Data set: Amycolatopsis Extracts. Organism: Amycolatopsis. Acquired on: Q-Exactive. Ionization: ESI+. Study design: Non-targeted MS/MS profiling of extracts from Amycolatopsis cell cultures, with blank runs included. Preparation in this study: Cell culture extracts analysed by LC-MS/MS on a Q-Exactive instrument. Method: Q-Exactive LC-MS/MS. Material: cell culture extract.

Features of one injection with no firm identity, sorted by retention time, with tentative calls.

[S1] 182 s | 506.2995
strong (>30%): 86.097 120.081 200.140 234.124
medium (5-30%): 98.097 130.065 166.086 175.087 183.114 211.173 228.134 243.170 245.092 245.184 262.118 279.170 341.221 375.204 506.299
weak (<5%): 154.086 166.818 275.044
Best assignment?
By mass alone: 130.065 C9H8N+, 120.081 C8H10N+, 98.097 C6H12N+, 86.097 C5H12N+. Possible markers: 120.081 (phenylalanine immonium), 86.097 (leucine or isoleucine immonium).

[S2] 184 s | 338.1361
strong (>30%): 338.136 [C18H21NNaO4+ precursor]
medium (5-30%): 81.019 [CH5O4+] 149.081 [C6H13O4+ (loss of C12H8NNa)]
weak (<5%): 86.097 [C5H12N+] 101.060 [C5H9O2+] 150.089 [C7H13NNaO+ (loss of C11H8O3)] 211.037 [C11H8NaO3+ (loss of C7H13NO)]
Annotation?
Ion formula probably C18H21NNaO4+. (p = 0.73)

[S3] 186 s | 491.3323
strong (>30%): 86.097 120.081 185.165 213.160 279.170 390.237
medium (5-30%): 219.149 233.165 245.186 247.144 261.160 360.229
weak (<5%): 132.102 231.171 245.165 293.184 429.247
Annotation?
By mass alone: 120.081 C8H10N+, 86.097 C5H12N+. Possible markers: 120.081 (phenylalanine immonium), 86.097 (leucine or isoleucine immonium).

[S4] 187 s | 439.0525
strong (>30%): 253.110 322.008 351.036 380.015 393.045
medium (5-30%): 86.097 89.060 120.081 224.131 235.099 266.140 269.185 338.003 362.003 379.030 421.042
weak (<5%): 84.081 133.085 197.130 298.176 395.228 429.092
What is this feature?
By mass alone: 120.081 C8H10N+, 89.060 C4H9O2+, 86.097 C5H12N+.

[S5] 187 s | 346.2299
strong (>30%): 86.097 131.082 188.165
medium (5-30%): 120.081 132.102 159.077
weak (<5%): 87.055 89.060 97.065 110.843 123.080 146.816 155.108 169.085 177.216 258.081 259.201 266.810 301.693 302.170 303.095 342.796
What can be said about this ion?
By mass alone: 131.082 C5H11N2O2+, 120.081 C8H10N+, 86.097 C5H12N+. Possible markers: 86.097 (leucine or isoleucine immonium).

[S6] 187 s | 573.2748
strong (>30%): 120.081 [C8H10N+] 214.086 295.111
medium (5-30%): 86.097 [C5H12N+] 203.118 [C12H15N2O+] 231.113 [C13H15N2O2+] 233.132 278.085 [C14H16NO3S+] 408.195
weak (<5%): 169.134 279.170 316.202 344.197
What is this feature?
Ion formula probably C29H41N4O6S+. (p = 0.51)

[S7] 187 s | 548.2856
strong (>30%): 302.149 [C16H20N3O3+]
medium (5-30%): 86.097 [C5H12N+] 120.081 [C8H10N+] 188.071 [C11H10NO2+] 205.097 [C11H13N2O2+] 219.150 [C13H19N2O+]
weak (<5%): 185.165 247.144
Which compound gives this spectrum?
Ion formula probably C30H38N5O5+. (p = 0.63).
Chance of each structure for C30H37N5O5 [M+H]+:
30% CC(C)C1NC(=O)C(Cc2ccccc2)NC(=O)CNC(=O)C2CCCN2C(=O)C(Cc2ccccc2)NC1=O
70% none of these

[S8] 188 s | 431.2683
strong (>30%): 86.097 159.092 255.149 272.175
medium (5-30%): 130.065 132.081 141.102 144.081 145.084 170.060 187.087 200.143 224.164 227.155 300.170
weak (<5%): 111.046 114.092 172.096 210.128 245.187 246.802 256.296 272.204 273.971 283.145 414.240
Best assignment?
By mass alone: 159.092 C10H11N2+, 144.081 C10H10N+, 141.102 C7H13N2O+, 132.081 C9H10N+, 130.065 C9H8N+, 86.097 C5H12N+. Possible markers: 159.092 (tryptophan immonium), 130.065 (indole methylene), 86.097 (leucine or isoleucine immonium).

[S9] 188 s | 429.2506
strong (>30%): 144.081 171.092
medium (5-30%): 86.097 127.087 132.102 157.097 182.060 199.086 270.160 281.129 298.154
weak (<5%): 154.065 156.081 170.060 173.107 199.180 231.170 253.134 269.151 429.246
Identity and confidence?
Formula candidates: C23H33N4O4+ 0.59. If right, neutral C23H32N4O4, [M+H]+. Assuming C23H33N4O4+: fragment formulas: 298.154 C17H20N3O2+, 281.129 C17H17N2O2+, 270.160 C16H20N3O+, 269.151 C13H21N2O4+, 253.134 C16H17N2O+, 199.086 C12H11N2O+, 182.060 C12H8NO+, 171.092 C11H11N2+, 157.097 C7H13N2O2+, 144.081 C10H10N+, 132.102 C6H14NO2+, 127.087 C6H11N2O+, 86.097 C5H12N+.

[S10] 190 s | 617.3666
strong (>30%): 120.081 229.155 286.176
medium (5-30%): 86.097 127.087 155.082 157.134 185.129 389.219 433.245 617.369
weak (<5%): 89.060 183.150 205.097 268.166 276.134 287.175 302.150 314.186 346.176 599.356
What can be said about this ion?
Formula candidates: C31H49N6O7+ 0.13. By mass alone: 157.134 C8H17N2O+, 155.082 C7H11N2O2+, 127.087 C6H11N2O+, 120.081 C8H10N+, 86.097 C5H12N+. Possible markers: 120.081 (phenylalanine immonium), 86.097 (leucine or isoleucine immonium).

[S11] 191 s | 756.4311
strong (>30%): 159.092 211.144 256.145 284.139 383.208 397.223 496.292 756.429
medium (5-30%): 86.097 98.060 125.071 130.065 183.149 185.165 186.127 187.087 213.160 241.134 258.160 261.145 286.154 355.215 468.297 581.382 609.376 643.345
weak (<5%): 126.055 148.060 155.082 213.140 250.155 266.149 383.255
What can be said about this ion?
By mass alone: 159.092 C10H11N2+, 130.065 C9H8N+, 86.097 C5H12N+. Possible markers: 159.092 (tryptophan immonium), 86.097 (leucine or isoleucine immonium).

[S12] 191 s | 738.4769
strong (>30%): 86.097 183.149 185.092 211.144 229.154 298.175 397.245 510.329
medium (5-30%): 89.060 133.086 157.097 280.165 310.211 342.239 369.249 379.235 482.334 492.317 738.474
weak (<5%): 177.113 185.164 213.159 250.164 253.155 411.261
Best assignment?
By mass alone: 157.097 C7H13N2O2+, 133.086 C6H13O3+, 89.060 C4H9O2+, 86.097 C5H12N+. Possible markers: 89.060 (polyethylene glycol unit), 86.097 (leucine or isoleucine immonium).

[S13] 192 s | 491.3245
strong (>30%): 86.097 [C5H12N+] 120.081 [C8H10N+] 185.165 [C10H21N2O+] 213.160 [C11H21N2O2+] 279.170 [C15H23N2O3+]
medium (5-30%): 114.091 [C6H12NO+] 166.087 [C9H12NO2+] 219.149 [C13H19N2O+] 231.170 [C11H23N2O3+] 233.164 [C14H21N2O+] 247.145 [C14H19N2O2+] 261.160 [C15H21N2O2+] 326.243 [C17H32N3O3+ (loss of C9H11NO2)] 360.229 [C20H30N3O3+ (loss of C6H13NO2)] 491.330
weak (<5%): 154.086 227.175 245.186 281.222 378.237 471.979
Which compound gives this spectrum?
Tentatively CC(C)CC(N)C(=O)NC(CC(C)C)C(=O)NC(C(=O)NC(Cc1ccccc1)C(=O)O)C(C)C or a related isomer (C26H42N4O5, [M+H]+). Class: Polypeptides. (p = 0.53)

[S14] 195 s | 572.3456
strong (>30%): 169.134 [C9H17N2O+] 197.128 [C10H17N2O2+] 217.134 [C13H17N2O+] 376.223 [C20H30N3O4+ (loss of C10H16N2O2)] 473.276 [C25H37N4O5+ (loss of C5H9NO)] 572.347 [C30H46N5O6+ precursor]
medium (5-30%): 86.097 [C5H12N+] 98.060 [C5H8NO+] 120.081 [C8H10N+] 126.055 [C6H8NO2+] 195.113 [C10H15N2O2+] 245.128 [C14H17N2O2+] 279.170 [C15H23N2O3+] 441.251 [C24H33N4O4+ (loss of C6H13NO2)]
weak (<5%): 263.139 [C14H19N2O3+] 294.180 342.181 [C19H24N3O3+]
Annotation?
Tentatively CC(C)CC(NC(=O)C(Cc1ccccc1)NC(=O)C1CCCN1C(=O)C1CCCN1C(=O)C(N)C(C)C)C(=O)O or a related isomer (C30H45N5O6, [M+H]+). Class: Polypeptides. (p = 0.57).
Chance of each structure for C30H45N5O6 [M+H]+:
57% CC(C)CC(NC(=O)C(Cc1ccccc1)NC(=O)C1CCCN1C(=O)C1CCCN1C(=O)C(N)C(C)C)C(=O)O
5% CCC(C)C(NC(=O)C(Cc1ccccc1)NC(=O)C1CCCN1C(=O)C1CCCN1C(=O)C(N)C(C)C)C(=O)O (in silico)
38% none of these

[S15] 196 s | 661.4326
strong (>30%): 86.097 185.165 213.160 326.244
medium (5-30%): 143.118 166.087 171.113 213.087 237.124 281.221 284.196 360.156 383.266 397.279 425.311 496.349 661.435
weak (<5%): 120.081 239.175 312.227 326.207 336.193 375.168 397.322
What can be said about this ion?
By mass alone: 143.118 C7H15N2O+, 86.097 C5H12N+. Possible markers: 86.097 (leucine or isoleucine immonium).

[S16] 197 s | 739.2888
strong (>30%): 249.087 [C12H13N2O4+] 277.082 346.102 364.114 609.215 739.287 [C30H43N8O14+ precursor]
medium (5-30%): 86.060 [C4H8NO+] 113.071 [C5H9N2O+] 114.055 [C5H8NO2+] 121.029 [C7H5O2+] 131.082 [C5H11N2O2+] 162.056 [C9H8NO2+] 246.110 [C10H12N7O+] 259.070 336.118 405.142 415.126 423.150 433.135 451.144 591.201 [C20H31N8O13+ (loss of C10H12O)] 733.690
weak (<5%): 96.070 105.073 145.985 157.061 [C6H9N2O3+] 159.108 177.982 344.658 388.475 390.251 422.955 537.308
What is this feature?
Tentatively Amychelin, O=CN(O)CCCC(NC(=O)C(CO)NC(=O)C(CO)NC(=O)C(CO)NC(=O)C1COC(c2ccccc2O)=N1)C(=O)NC1CCCN(O)C1=O or a related isomer (C30H42N8O14, [M+H]+). Class: Carboxylic acids and derivatives. (p = 0.52).
Chance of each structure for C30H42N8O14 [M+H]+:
42% Amychelin, O=CN(O)CCCC(NC(=O)C(CO)NC(=O)C(CO)NC(=O)C(CO)NC(=O)C1COC(c2ccccc2O)=N1)C(=O)NC1CCCN(O)C1=O
58% none of these
